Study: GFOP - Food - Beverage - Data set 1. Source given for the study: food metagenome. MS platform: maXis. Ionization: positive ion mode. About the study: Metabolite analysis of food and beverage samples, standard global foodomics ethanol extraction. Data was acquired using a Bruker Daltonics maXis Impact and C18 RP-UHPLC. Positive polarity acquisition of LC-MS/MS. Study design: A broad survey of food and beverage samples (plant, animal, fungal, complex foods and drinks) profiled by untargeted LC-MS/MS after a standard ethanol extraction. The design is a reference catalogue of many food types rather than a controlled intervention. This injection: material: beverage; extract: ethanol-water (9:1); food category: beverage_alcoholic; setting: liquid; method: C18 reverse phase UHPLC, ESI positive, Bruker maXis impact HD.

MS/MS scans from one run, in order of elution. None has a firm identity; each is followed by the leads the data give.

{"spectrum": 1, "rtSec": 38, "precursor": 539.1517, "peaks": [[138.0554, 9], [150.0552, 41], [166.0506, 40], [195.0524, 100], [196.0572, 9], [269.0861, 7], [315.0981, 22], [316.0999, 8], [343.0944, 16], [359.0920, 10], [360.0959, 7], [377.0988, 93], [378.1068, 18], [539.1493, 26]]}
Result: Neutral losses: C6H10O5 to 377.0988. Small ions: 138.0554 C7H8NO2+. Tentative formulas, best first: C23H27N2O13+ 0.38.

{"spectrum": 2, "rtSec": 48, "precursor": 507.1615, "peaks": [[150.0548, 3], [345.1086, 100, "C17H17N2O6+"], [346.1130, 18], [347.1161, 3], [507.1590, 14, "precursor"]]}
Result: C23H27N2O11+; most likely C23H26N2O11 as [M+H]+. No structure assigned.
Structure candidates, most likely first: 2-Decarboxybetanin, O=C(O)C1=CC(=CC=[N+]2CCc3cc(OC4OC(CO)C(O)C(O)C4O)c(O)cc32)CC(C(=O)O)N1 as [M]+ 0.09 | O=C(O)C1CC(C=CN2c3cc(O)c(OC4OC(CO)C(O)C(O)C4O)cc3CC2C(=O)O)=CC=N1 as [M+H]+ 0.07 | other 0.84

{"spectrum": 3, "rtSec": 61, "precursor": 389.0986, "peaks": [[106.0667, 12], [132.0416, 8], [147.0557, 13, "C8H7N2O+"], [150.0551, 37, "C8H8NO2+"], [176.0307, 7], [178.0529, 6], [253.0590, 9, "C11H11NO6+•"], [255.1130, 12, "C15H15N2O2+"], [269.0936, 11, "C15H13N2O3+"], [297.0871, 15, "C16H13N2O4+ (loss of C2H4O4)"], [298.0863, 7], [315.0987, 11, "C16H15N2O5+ (loss of C2H2O3)"], [343.0939, 22, "C17H15N2O6+ (loss of CH2O2)"], [389.1006, 100, "precursor"]]}
Result: C18H17N2O8+; most likely C18H16N2O8 as [M+H]+. No structure assigned. This scan alone may not settle the call.
Structure candidates for C18H16N2O8 [M+H]+, most likely first: Betanidin, O=C(O)C1=NC(C(=O)O)CC(C=CN2c3cc(O)c(O)cc3CC2C(=O)O)=C1 0.44 | other 0.56

{"spectrum": 4, "rtSec": 81, "precursor": 507.1617, "peaks": [[299.1054, 3], [345.1083, 100, "C17H17N2O6+"], [346.1118, 23], [507.1616, 11, "precursor"]]}
Result: C23H27N2O11+; most likely C23H26N2O11 as [M+H]+. No structure assigned.
Structure candidates, most likely first: 2-Decarboxybetanin, O=C(O)C1=CC(=CC=[N+]2CCc3cc(OC4OC(CO)C(O)C(O)C4O)c(O)cc32)CC(C(=O)O)N1 as [M]+ 0.09 | O=C(O)C1CC(C=CN2c3cc(O)c(OC4OC(CO)C(O)C(O)C4O)cc3CC2C(=O)O)=CC=N1 as [M+H]+ 0.07 | other 0.84

{"spectrum": 5, "rtSec": 138, "precursor": 549.1359, "peaks": [[313.0866, 5], [341.0771, 21, "C17H13N2O6+"], [342.0818, 5], [359.0833, 6], [387.0832, 100, "C18H15N2O8+"], [388.0855, 15], [389.1007, 5, "C23H17O6+"], [549.1363, 20, "precursor"]]}
Result: C24H25N2O13+; most likely C24H24N2O13 as [M+H]+. No structure assigned.
Structure candidates for C24H24N2O13 [M+H]+, most likely first: Neobetanin, O=C(O)c1cc(C=CN2c3cc(O)c(OC4OC(CO)C(O)C(O)C4O)cc3CC2C(=O)O)cc(C(=O)O)n1 0.42 | other 0.58

{"spectrum": 6, "rtSec": 139, "precursor": 549.1367, "peaks": [[313.0833, 7, "C16H13N2O5+"], [341.0776, 21, "C17H13N2O6+"], [342.0847, 3], [359.0955, 3], [387.0827, 100, "C18H15N2O8+"], [388.0883, 21], [389.0874, 5], [549.1351, 24, "precursor"]]}
Result: C24H25N2O13+; most likely C24H24N2O13 as [M+H]+. No structure assigned.
Structure candidates for C24H24N2O13 [M+H]+, most likely first: Neobetanin, O=C(O)c1cc(C=CN2c3cc(O)c(OC4OC(CO)C(O)C(O)C4O)cc3CC2C(=O)O)cc(C(=O)O)n1 0.42 | other 0.58

{"spectrum": 7, "rtSec": 142, "precursor": 549.1367, "peaks": [[313.0813, 6, "C16H13N2O5+"], [341.0775, 20, "C17H13N2O6+"], [359.0851, 4], [387.0831, 100, "C18H15N2O8+"], [388.0852, 22], [389.0900, 3], [549.1346, 17, "precursor"]]}
Result: C24H25N2O13+; most likely C24H24N2O13 as [M+H]+. No structure assigned.
Structure candidates for C24H24N2O13 [M+H]+, most likely first: Neobetanin, O=C(O)c1cc(C=CN2c3cc(O)c(OC4OC(CO)C(O)C(O)C4O)cc3CC2C(=O)O)cc(C(=O)O)n1 0.42 | other 0.58

{"spectrum": 8, "rtSec": 193, "precursor": 252.0868, "peaks": [[103.0548, 7, "C8H7+"], [118.0655, 10, "C8H8N+"], [120.0811, 100, "C8H10N+"], [121.0842, 7], [128.0477, 6], [146.0607, 35, "C9H8NO+"], [147.0615, 5], [188.0713, 10, "C11H10NO2+ (loss of CH2O2 + H2O)"], [206.0797, 5]]}
Result: [M+H]+ of C12H13NO5; best candidate, uncertain: n-carboxyacetyl-d-phenylalanine, O=C(O)CC(=O)NC(Cc1ccccc1)C(=O)O.
Structure candidates for C12H13NO5 [M+H]+, most likely first: n-carboxyacetyl-d-phenylalanine, O=C(O)CC(=O)NC(Cc1ccccc1)C(=O)O 0.52 | other 0.48

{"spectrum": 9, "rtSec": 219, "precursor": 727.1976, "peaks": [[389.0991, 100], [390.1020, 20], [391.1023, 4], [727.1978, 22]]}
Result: Ion formula probably C32H36N2NaO16+. Another ion of the same compound would help confirm this.

{"spectrum": 10, "rtSec": 260, "precursor": 311.0799, "peaks": [[92.0505, 6, "C6H6N+ (*c1ccc(N)cc1)"], [108.0443, 27, "C6H6NO+"], [109.0469, 4], [141.0536, 5], [154.0614, 9, "C6H8N3O2+ (*Nc1cc(OC)nc(OC)n1)"], [155.0674, 7], [156.0122, 34, "C6H6NO2S+ (*S(=O)(=O)c1ccc(N)cc1)"], [156.0768, 100, "C6H10N3O2+ (*Nc1cc(OC)nc(OC)n1)"], [157.0485, 4], [157.0815, 6], [173.0600, 6], [218.0217, 11, "C6H8N3O4S+ (*S(=O)(=O)Nc1cc(OC)nc(OC)n1)"], [245.1033, 15, "C12H13N4O2+ (loss of H2O2S)"], [311.0807, 20, "precursor"]]}
Result: Likely Sulfadimethoxine, COc1cc(NS(=O)(=O)c2ccc(N)cc2)nc(OC)n1 (C12H14N4O4S, [M+H]+). Likely class: Benzene and substituted derivatives.
Structure candidates for C12H14N4O4S [M+H]+, most likely first: Sulfadimethoxine, COc1cc(NS(=O)(=O)c2ccc(N)cc2)nc(OC)n1 0.79 | sulphamoprine, COc1cc(OC)nc(NS(=O)(=O)c2ccc(N)cc2)n1 0.09 | Sulfadoxine, COc1ncnc(NS(=O)(=O)c2ccc(N)cc2)c1OC 0.05 | other 0.07

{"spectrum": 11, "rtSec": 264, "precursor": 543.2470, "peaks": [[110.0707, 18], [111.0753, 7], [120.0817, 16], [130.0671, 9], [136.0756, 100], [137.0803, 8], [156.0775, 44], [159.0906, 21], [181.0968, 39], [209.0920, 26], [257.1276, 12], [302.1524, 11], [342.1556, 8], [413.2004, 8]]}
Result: Small ions: 120.0817 C8H10N+, 110.0707 C5H8N3+. Possible markers: 120.0817 (phenylalanine immonium), 110.0707 (histidine immonium).

{"spectrum": 12, "rtSec": 528, "precursor": 637.3076, "peaks": [[147.1126, 6], [239.0426, 4], [260.9930, 4], [337.0217, 27], [393.0868, 44, "C15H23O8P2+"], [394.0950, 10, "C15H24O8P2+•"], [469.1210, 11], [525.1773, 29, "C25H35O8P2+"], [581.2451, 100, "C29H43O8P2+ (loss of C4H8)"], [582.2454, 46], [637.3093, 40, "precursor"]]}
Result: Ion formula probably C33H51O8P2+.
Structure candidates for C33H50O8P2 [M+H]+, most likely first: CC(C)(C)c1ccc(OP2(=O)OCC3(CO2)COP(=O)(Oc2ccc(C(C)(C)C)cc2C(C)(C)C)OC3)c(C(C)(C)C)c1 0.47 | other 0.53

{"spectrum": 13, "rtSec": 716, "precursor": 537.5361, "peaks": [[281.2960, 19, "C18H37N2+"], [282.2802, 100, "C18H36NO+"], [283.2825, 21], [299.3070, 25, "C18H39N2O+"], [300.3102, 5], [537.5366, 3, "precursor"]]}
Result: Tentatively N-[2-(hexadecanoylamino)ethyl]hexadecanamide, CCCCCCCCCCCCCCCC(=O)NCCNC(=O)CCCCCCCCCCCCCCC or a related isomer (C34H68N2O2, [M+H]+). Likely class: Fatty Acyls.
Structure candidates for C34H68N2O2 [M+H]+, most likely first: N-[2-(hexadecanoylamino)ethyl]hexadecanamide, CCCCCCCCCCCCCCCC(=O)NCCNC(=O)CCCCCCCCCCCCCCC 0.68 | other 0.32

{"spectrum": 14, "rtSec": 785, "precursor": 565.5696, "peaks": [[90.9777, 3], [226.9507, 3], [281.2968, 21, "C18H37N2+"], [282.2795, 100, "C18H36NO+"], [283.2853, 24], [299.3065, 25, "C18H39N2O+"], [300.3127, 6], [309.3256, 12, "C20H41N2+"], [310.3110, 99, "C20H40NO+"], [311.3128, 18], [327.3384, 26, "C20H43N2O+"], [328.3399, 13], [565.5758, 6]]}
Result: Tentatively N-[2-(hexadecanoylamino)ethyl]octadecanamide, CCCCCCCCCCCCCCCCCC(=O)NCCNC(=O)CCCCCCCCCCCCCCC or a related isomer (C36H72N2O2, [M+H]+). Likely class: Fatty Acyls.
Structure candidates for C36H72N2O2 [M+H]+, most likely first: N-[2-(hexadecanoylamino)ethyl]octadecanamide, CCCCCCCCCCCCCCCCCC(=O)NCCNC(=O)CCCCCCCCCCCCCCC 0.64 | other 0.36

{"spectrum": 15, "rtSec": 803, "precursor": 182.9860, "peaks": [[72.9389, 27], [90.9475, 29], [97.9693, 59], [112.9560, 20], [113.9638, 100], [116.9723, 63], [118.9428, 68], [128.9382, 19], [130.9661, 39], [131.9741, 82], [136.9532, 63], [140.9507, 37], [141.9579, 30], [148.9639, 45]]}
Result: Likely inorganic or metal-containing ion.
